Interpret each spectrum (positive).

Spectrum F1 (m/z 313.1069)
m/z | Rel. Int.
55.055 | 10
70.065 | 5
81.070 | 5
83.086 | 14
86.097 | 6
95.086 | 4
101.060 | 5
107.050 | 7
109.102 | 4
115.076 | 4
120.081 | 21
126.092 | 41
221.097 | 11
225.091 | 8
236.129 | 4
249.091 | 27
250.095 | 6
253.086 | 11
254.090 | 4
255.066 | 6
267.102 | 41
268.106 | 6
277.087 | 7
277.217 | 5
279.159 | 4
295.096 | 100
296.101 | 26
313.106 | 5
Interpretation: Mass differences fit H2O to 295.096, CH2O2 to 267.102, C2H4O2 to 253.086, CH2O2 + H2O to 249.091. Fragments with one fitting formula: 126.092 C7H12NO+, 120.081 C8H10N+, 107.050 C7H7O+, 101.060 C5H9O2+, 86.097 C5H12N+, 83.086 C6H11+, 70.065 C4H8N+, 55.055 C4H7+. Often a marker: 120.081 (phenylalanine immonium); isomers are possible. Candidate ion formulas, none certain: C10H21N2O7S+ (80% of fragment height). Retention 3.2 min.

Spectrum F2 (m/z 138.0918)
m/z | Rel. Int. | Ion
54.947 | 10 | 
55.055 | 16 | C4H7+ (loss of C4H5NO)
55.935 | 10 | 
67.055 | 10 | C5H7+ (loss of C3H5NO)
70.942 | 15 | 
82.065 | 37 | C5H8N+ (loss of C3H4O)
88.953 | 11 | 
91.054 | 13 | C7H7+ (loss of CH5NO)
93.070 | 31 | C7H9+ (loss of CH3NO)
95.086 | 15 | C7H11+ (loss of HNCO)
96.044 | 9 | C5H6NO+ (loss of C3H6)
97.065 | 23 | C6H9O+ (loss of C2H3N)
110.060 | 28 | C6H8NO+ (loss of C2H4)
110.097 | 61 | C7H12N+ (loss of CO)
111.044 | 8 | 
111.081 | 13 | C7H11O+ (loss of HCN)
111.092 | 19 | 
111.969 | 65 | 
113.964 | 30 | 
116.967 | 22 | 
116.972 | 9 | 
120.045 | 17 | 
121.040 | 16 | 
121.065 | 16 | C8H9O+ (loss of NH3)
121.102 | 19 | 
128.951 | 17 | 
129.979 | 17 | 
138.092 | 100 | precursor
Interpretation: Best ion formula, uncertain: C8H12NO+. Retention 2.2 min.

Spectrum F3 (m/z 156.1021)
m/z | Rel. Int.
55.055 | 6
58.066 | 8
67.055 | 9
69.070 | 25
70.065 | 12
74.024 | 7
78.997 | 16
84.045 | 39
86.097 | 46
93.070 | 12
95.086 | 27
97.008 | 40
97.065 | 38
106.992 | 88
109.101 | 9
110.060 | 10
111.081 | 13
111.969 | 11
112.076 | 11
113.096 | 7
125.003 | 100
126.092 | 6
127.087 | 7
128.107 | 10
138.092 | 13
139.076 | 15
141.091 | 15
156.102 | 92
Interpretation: Ion C8H14NO2+, likely [M+H]+ of C8H13NO2; structure open. Retention 2.4 min.

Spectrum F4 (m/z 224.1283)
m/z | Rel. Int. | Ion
108.081 | 31 | C7H10N+
109.084 | 2 | 
136.076 | 4 | C8H10NO+ (loss of C4H8O2)
168.102 | 3 | C9H14NO2+ (loss of C3H4O)
196.097 | 48 | C10H14NO3+ (loss of C2H4)
197.101 | 6 | 
224.128 | 100 | precursor
Interpretation: Best ion formula, uncertain: C12H18NO3+. Retention 3.3 min.

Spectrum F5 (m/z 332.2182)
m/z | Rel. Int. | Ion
60.045 | 6 | C2H6NO+
86.097 | 30 | C5H12N+
87.055 | 8 | C3H7N2O+
128.107 | 6 | C7H14NO+
132.102 | 4 | C6H14NO2+
173.129 | 100 | C8H17N2O2+
174.132 | 11 | 
201.124 | 17 | C9H17N2O3+
Interpretation: [M+H]+ of C15H29N3O5; a weak lead is Ser-Ile-Leu, CCC(C)C(NC(=O)C(N)CO)C(=O)NC(CC(C)C)C(=O)O or something close to it. Class: Carboxylic acids and derivatives. Retention 2.5 min.
Candidates for C15H29N3O5 [M+H]+, with the chance of each: Ser-Ile-Ile, CCC(C)C(NC(=O)C(NC(=O)C(N)CO)C(C)CC)C(=O)O 0.16 | Ser-Ile-Leu, CCC(C)C(NC(=O)C(N)CO)C(=O)NC(CC(C)C)C(=O)O 0.10 | Ser-Leu-Leu, CC(C)CC(NC(=O)C(CC(C)C)NC(=O)C(N)CO)C(=O)O 0.04 | Ser-Leu-Ile, CCC(C)C(NC(=O)C(CC(C)C)NC(=O)C(N)CO)C(=O)O 0.04 | other 0.66

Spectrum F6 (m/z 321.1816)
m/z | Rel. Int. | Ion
55.055 | 16 | C4H7+
70.065 | 8 | C4H8N+
84.081 | 8 | C5H10N+
86.097 | 8 | C5H12N+
100.076 | 11 | C5H10NO+
101.060 | 28 | C5H9O2+
110.060 | 6 | C6H8NO+
120.081 | 12 | C8H10N+
122.060 | 22 | C7H8NO+
124.076 | 10 | C7H10NO+
136.076 | 29 | C8H10NO+
138.092 | 47 | C8H12NO+
150.055 | 36 | C8H8NO2+
164.071 | 11 | C9H10NO2+
166.087 | 16 | C9H12NO2+
168.066 | 11 | C8H10NO3+
180.102 | 24 | C10H14NO2+
182.082 | 7 | C9H12NO3+
196.097 | 7 | C10H14NO3+
204.139 | 33 | C13H18NO+
222.149 | 36 | C13H20NO2+ (loss of C4H5NO2)
223.144 | 16 | C12H19N2O2+ (loss of C5H6O2)
243.149 | 27 | C15H19N2O+ (loss of C2H6O3)
285.160 | 8 | C17H21N2O2+ (loss of 2 H2O)
299.079 | 6 | 
303.170 | 83 | C17H23N2O3+ (loss of H2O)
304.173 | 18 | 
321.181 | 100 | precursor
Interpretation: Best ion formula, uncertain: C17H25N2O4+. A better scan would help confirm this. Retention 2.6 min.

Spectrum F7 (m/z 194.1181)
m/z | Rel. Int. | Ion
55.055 | 16 | C4H7+
67.055 | 5 | C5H7+
69.070 | 7 | C5H9+
81.070 | 6 | C6H9+
89.060 | 36 | 
93.070 | 7 | C7H9+
95.086 | 7 | C7H11+ (loss of C4H5NO2)
97.101 | 19 | C7H13+ (loss of C4H3NO2)
98.060 | 15 | C5H8NO+ (loss of C6H8O)
107.086 | 8 | C8H11+ (loss of C3H5NO2)
108.081 | 100 | C7H10N+ (loss of C4H6O2)
121.102 | 9 | C9H13+ (loss of C2H3NO2)
124.112 | 30 | C8H14N+ (loss of C3H2O2)
133.086 | 7 | 
135.044 | 7 | C8H7O2+ (loss of C3H9N)
135.117 | 10 | C10H15+ (loss of CHNO2)
136.076 | 13 | C8H10NO+ (loss of C3H6O)
138.067 | 14 | 
138.128 | 47 | C9H16N+ (loss of C2O2)
149.096 | 7 | C10H13O+ (loss of CH3NO)
150.092 | 21 | C9H12NO+ (loss of C2H4O)
152.107 | 26 | C9H14NO+ (loss of C2H2O)
166.123 | 35 | C10H16NO+ (loss of CO)
167.107 | 6 | C10H15O2+ (loss of HCN)
168.102 | 7 | C9H14NO2+ (loss of C2H2)
170.973 | 6 | 
178.086 | 8 | C10H12NO2+ (loss of CH4)
194.118 | 95 | precursor
Interpretation: Best ion formula, uncertain: C11H16NO2+. A better scan would help confirm this. Retention 2.9 min.

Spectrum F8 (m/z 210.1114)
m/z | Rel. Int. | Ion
55.055 | 14 | C4H7+
59.050 | 45 | C3H7O+
70.065 | 33 | C4H8N+
81.034 | 18 | C5H5O+
86.097 | 37 | C5H12N+
87.044 | 15 | C4H7O2+
89.060 | 12 | 
93.070 | 11 | C7H9+
98.060 | 13 | C5H8NO+
101.060 | 17 | C5H9O2+
110.060 | 25 | C6H8NO+
120.081 | 17 | C8H10N+ (loss of C3H6O3)
146.097 | 14 | C10H12N+ (loss of CH2O2 + H2O)
148.076 | 16 | C9H10NO+ (loss of C2H6O2)
149.060 | 16 | C9H9O2+ (loss of C2H7NO)
150.092 | 79 | C9H12NO+ (loss of C2H4O2)
163.087 | 12 | 
164.071 | 18 | C9H10NO2+ (loss of C2H6O)
164.107 | 30 | C10H14NO+ (loss of CH2O2)
166.086 | 32 | C9H12NO2+ (loss of C2H4O)
168.102 | 25 | C9H14NO2+ (loss of C2H2O)
176.071 | 30 | C10H10NO2+ (loss of CH6O)
192.066 | 11 | 
192.102 | 38 | C11H14NO2+ (loss of H2O)
193.098 | 16 | 
194.082 | 51 | C10H12NO3+ (loss of CH4)
195.077 | 24 | 
210.113 | 100 | precursor
Interpretation: Ion C11H16NO3+, likely [M+H]+ of C11H15NO3; structure open. Retention 2.2 min.

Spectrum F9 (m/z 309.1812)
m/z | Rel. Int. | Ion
55.055 | 16 | C4H7+
83.086 | 35 | C6H11+
96.044 | 10 | C5H6NO+
100.076 | 10 | C5H10NO+
126.092 | 100 | C7H12NO+
127.095 | 7 | 
166.086 | 33 | C9H12NO2+
291.170 | 56 | C16H23N2O3+ (loss of H2O)
292.174 | 11 | 
309.181 | 28 | precursor
Interpretation: The ion is C16H25N2O4+. A better scan would help confirm this. Retention 2.9 min.

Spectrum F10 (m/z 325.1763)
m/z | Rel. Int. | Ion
55.055 | 4 | C4H7+
126.092 | 8 | C7H12NO+
136.076 | 10 | C8H10NO+
138.092 | 4 | C8H12NO+
150.055 | 6 | C8H8NO2+
152.071 | 7 | C8H10NO2+
164.071 | 100 | C9H10NO2+
165.074 | 12 | 
182.082 | 54 | C9H12NO3+
183.085 | 6 | 
289.155 | 13 | C16H21N2O3+ (loss of 2 H2O)
325.176 | 5 | precursor
Interpretation: Ion C16H25N2O5+, likely [M+H]+ of C16H24N2O5; structure open. A better scan would help confirm this. Retention 2.7 min.

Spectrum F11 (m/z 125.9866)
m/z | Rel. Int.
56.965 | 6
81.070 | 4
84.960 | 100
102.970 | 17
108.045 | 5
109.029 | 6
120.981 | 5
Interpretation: Likely calcium adduct ion: CaC3H4NO2+. Retention 2.5 min.

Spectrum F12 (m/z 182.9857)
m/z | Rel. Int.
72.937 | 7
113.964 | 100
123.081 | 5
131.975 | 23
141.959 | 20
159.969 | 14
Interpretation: Likely inorganic or metal-containing ion. Retention 2.2 min.

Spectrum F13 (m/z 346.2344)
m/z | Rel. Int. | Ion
70.065 | 12 | C4H8N+
72.081 | 11 | C4H10N+
74.060 | 7 | C3H8NO+
84.045 | 4 | C4H6NO+
84.081 | 7 | C5H10N+
86.097 | 33 | C5H12N+
101.060 | 8 | C5H9O2+
101.071 | 13 | C4H9N2O+
120.081 | 5 | C8H10N+
129.103 | 6 | C6H13N2O+
132.103 | 5 | C6H14NO2+
136.076 | 4 | C8H10NO+
142.123 | 7 | C8H16NO+
143.118 | 8 | C7H15N2O+
180.102 | 9 | C10H14NO2+
182.082 | 4 | C9H12NO3+
187.145 | 100 | C9H19N2O2+
188.148 | 10 | 
215.139 | 15 | C10H19N2O3+
228.102 | 5 | 
284.092 | 5 | 
301.119 | 5 | 
329.150 | 5 | 
Interpretation: [M+H]+ of C16H31N3O5; a weak lead is Thr-Leu-Ile, CCC(C)C(NC(=O)C(CC(C)C)NC(=O)C(N)C(C)O)C(=O)O or something close to it. Class: Polypeptides. Retention 2.4 min.
Candidates for C16H31N3O5 [M+H]+, with the chance of each: Thr-Ile-Ile, CCC(C)C(NC(=O)C(NC(=O)C(N)C(C)O)C(C)CC)C(=O)O 0.13 | Thr-Ile-Leu, CCC(C)C(NC(=O)C(N)C(C)O)C(=O)NC(CC(C)C)C(=O)O 0.07 | Thr-Leu-Ile, CCC(C)C(NC(=O)C(CC(C)C)NC(=O)C(N)C(C)O)C(=O)O 0.05 | other 0.75

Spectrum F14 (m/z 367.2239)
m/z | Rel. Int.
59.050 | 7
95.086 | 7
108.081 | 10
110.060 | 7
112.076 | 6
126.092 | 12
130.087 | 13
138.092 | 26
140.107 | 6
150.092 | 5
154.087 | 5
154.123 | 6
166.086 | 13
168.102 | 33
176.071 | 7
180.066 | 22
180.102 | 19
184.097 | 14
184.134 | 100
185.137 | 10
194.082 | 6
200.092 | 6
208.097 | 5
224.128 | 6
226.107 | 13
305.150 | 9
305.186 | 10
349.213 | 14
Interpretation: Candidate ion formulas, none certain: C19H31N2O5+ (96% of fragment height). If right, neutral C19H30N2O5, [M+H]+. Under C19H31N2O5+: fragments: 349.213 C19H29N2O4+, 305.186 C17H25N2O3+, 305.150 C16H21N2O4+, 226.107 C11H16NO4+, 224.128 C12H18NO3+, 208.097 C11H14NO3+, 200.092 C9H14NO4+, 194.082 C10H12NO3+, 184.134 C10H18NO2+, 184.097 C9H14NO3+, 180.102 C10H14NO2+, 180.066 C9H10NO3+, 176.071 C10H10NO2+, 168.102 C9H14NO2+, 166.086 C9H12NO2+, 154.123 C9H16NO+, 154.087 C8H12NO2+, 150.092 C9H12NO+, 140.107 C8H14NO+, 138.092 C8H12NO+, 130.087 C6H12NO2+, 126.092 C7H12NO+, 112.076 C6H10NO+, 110.060 C6H8NO+, 108.081 C7H10N+, 95.086 C7H11+, 59.050 C3H7O+. Retention 3.2 min.

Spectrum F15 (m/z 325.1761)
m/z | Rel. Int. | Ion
116.071 | 4 | C5H10NO2+
126.092 | 8 | C7H12NO+
136.076 | 11 | C8H10NO+
164.071 | 100 | C9H10NO2+
165.074 | 12 | 
182.082 | 78 | C9H12NO3+
183.085 | 9 | 
Interpretation: Best ion formula, uncertain: C16H25N2O5+. The call may need more than this one scan. Retention 3.0 min.

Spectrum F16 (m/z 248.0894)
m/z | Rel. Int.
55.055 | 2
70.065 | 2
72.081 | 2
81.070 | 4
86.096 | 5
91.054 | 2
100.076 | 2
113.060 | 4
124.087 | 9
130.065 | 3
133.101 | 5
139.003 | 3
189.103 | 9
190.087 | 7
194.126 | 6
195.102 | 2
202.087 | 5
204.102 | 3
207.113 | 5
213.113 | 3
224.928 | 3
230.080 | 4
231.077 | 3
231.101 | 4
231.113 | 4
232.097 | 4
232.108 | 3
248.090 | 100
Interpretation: The ion is C11H15NNaO4+. This ion alone may not settle the call. Retention 2.5 min.

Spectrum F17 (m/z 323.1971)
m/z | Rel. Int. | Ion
55.055 | 9 | C4H7+
83.086 | 13 | C6H11+
84.089 | 7 | 
108.081 | 80 | C7H10N+
109.084 | 22 | 
114.055 | 5 | C5H8NO2+
126.092 | 23 | C7H12NO+
127.095 | 17 | 
136.076 | 7 | C8H10NO+
137.079 | 5 | 
138.092 | 8 | C8H12NO+
150.092 | 30 | C9H12NO+
151.095 | 25 | 
156.102 | 7 | C8H14NO2+
166.086 | 14 | C9H12NO2+
168.102 | 100 | C9H14NO2+
169.105 | 41 | 
170.108 | 7 | 
178.087 | 10 | C10H12NO2+
179.090 | 16 | 
180.102 | 40 | C10H14NO2+
181.106 | 5 | 
182.118 | 13 | C10H16NO2+
197.101 | 6 | 
245.165 | 7 | C15H21N2O+ (loss of C2H6O3)
276.179 | 13 | 
304.174 | 11 | 
305.186 | 8 | C17H25N2O3+ (loss of H2O)
Interpretation: Best ion formula, uncertain: C17H27N2O4+. A better scan would help confirm this. Retention 3.3 min.

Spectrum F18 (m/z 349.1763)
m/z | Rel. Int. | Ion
55.055 | 3 | C4H7+
70.066 | 3 | C4H8N+
72.081 | 1 | C4H10N+
83.049 | 1 | C5H7O+
84.081 | 1 | C5H10N+
86.097 | 3 | C5H12N+
101.060 | 3 | C5H9O2+
120.081 | 2 | C8H10N+
149.071 | 2 | C8H9N2O+
182.082 | 1 | C9H12NO3+
249.123 | 23 | C13H17N2O3+
250.127 | 3 | 
290.150 | 1 | 
349.176 | 100 | precursor
Interpretation: Ion C18H25N2O5+, likely [M+H]+ of C18H24N2O5; structure open. A better scan would help confirm this. Retention 2.5 min.

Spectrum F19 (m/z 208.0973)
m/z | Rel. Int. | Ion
73.065 | 5 | C4H9O+
120.081 | 12 | C8H10N+ (loss of C3H4O3)
121.101 | 6 | C9H13+ (loss of C2HNO3)
131.086 | 7 | C10H11+ (loss of CH3NO3)
145.101 | 4 | 
148.076 | 100 | C9H10NO+ (loss of C2H4O2)
149.079 | 12 | 
149.096 | 8 | C10H13O+ (loss of CHNO2)
163.112 | 4 | 
166.086 | 5 | C9H12NO2+ (loss of C2H2O)
191.082 | 10 | 
191.107 | 5 | 
Interpretation: Best ion formula, uncertain: C11H14NO3+. Retention 2.7 min.
